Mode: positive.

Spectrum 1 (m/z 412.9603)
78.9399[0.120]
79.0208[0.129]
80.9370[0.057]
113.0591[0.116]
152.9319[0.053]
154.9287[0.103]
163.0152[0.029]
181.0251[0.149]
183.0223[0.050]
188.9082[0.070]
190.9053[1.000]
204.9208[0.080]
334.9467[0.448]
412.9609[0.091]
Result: Reads as inorganic or metal-containing ion. (p = 0.80). Elutes at 6.6 min.

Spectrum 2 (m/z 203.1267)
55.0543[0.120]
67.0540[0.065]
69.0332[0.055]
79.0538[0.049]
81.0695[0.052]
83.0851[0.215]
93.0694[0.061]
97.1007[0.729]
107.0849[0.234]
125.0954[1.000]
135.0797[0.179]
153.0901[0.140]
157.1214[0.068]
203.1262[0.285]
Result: [M+H]+ of C10H18O4; a weak lead is COC(=O)CCCCCCCC(=O)O or something close to it. (p = 0.52). Elutes at 6.5 min.
Candidates for C10H18O4 [M+H]+, with the chance of each: 0.39 COC(=O)CCCCCCCC(=O)O; 0.09 Sebacic acid, O=C(O)CCCCCCCCC(=O)O; 0.52 something else

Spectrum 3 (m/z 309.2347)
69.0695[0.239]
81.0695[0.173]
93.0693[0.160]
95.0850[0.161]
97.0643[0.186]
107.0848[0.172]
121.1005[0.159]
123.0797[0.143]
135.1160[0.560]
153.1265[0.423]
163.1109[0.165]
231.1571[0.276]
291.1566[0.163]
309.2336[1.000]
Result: Small ions: 135.1160 C10H15+, 107.0848 C8H11+, 97.0643 C6H9O+, 81.0695 C6H9+, 69.0695 C5H9+. No formula scored well. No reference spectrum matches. Elutes at 6.7 min.

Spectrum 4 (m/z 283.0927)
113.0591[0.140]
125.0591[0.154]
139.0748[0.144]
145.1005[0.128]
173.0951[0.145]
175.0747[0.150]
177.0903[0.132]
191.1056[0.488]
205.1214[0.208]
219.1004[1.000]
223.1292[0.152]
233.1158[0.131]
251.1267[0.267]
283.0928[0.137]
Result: The ion is C12H20KO5+. Another ion of the same compound would help confirm this. Elutes at 6.6 min.

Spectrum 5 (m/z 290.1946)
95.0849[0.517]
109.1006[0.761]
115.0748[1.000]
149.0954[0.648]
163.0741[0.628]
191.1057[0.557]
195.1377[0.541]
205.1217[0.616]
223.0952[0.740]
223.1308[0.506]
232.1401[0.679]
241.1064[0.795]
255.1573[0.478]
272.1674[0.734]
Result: Precursor loses H2O + NH3 to 255.1573. Likely formula C14H24O5 ([M+NH4]+, ion C14H28NO5+). (p = 0.86). Elutes at 6.6 min.

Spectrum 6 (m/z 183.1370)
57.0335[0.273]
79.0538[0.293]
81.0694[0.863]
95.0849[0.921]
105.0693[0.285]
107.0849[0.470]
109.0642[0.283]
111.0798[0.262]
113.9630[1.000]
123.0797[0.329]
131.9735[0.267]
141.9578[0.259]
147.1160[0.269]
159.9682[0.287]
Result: Precursor loses 2 H2O to 147.1160. Likely formula C11H18O2 ([M+H]+, ion C11H19O2+). (p = 0.74). Elutes at 6.8 min.

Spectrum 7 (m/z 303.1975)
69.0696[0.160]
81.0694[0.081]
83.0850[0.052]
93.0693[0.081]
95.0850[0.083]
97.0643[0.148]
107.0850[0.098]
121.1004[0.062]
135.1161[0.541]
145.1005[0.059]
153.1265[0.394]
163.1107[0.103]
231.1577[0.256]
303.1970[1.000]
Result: Small ions: 153.1265 C10H17O+, 97.0643 C6H9O+, 95.0850 C7H11+, 81.0694 C6H9+, 69.0696 C5H9+. No formula scored well. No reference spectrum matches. Elutes at 6.7 min.

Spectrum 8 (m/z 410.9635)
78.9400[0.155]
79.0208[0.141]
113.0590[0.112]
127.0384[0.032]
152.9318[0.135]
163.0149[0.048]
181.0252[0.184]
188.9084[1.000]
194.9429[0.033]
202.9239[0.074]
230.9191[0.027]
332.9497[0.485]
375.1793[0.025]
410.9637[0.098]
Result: Reads as inorganic or metal-containing ion. (p = 0.80). Elutes at 6.6 min.

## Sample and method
Listed for the study as a whole: environmental samples, Synechococcus
MS platform: Q Exactive Plus
Preparation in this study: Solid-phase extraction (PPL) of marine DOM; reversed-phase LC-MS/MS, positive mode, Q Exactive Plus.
Run details: method: positive mode MS2, Q Exactive Plus; material: marine dissolved organic matter mixed with algal extract
Study: DOM Inter-Laboratory-LCMS-2021-Lab030
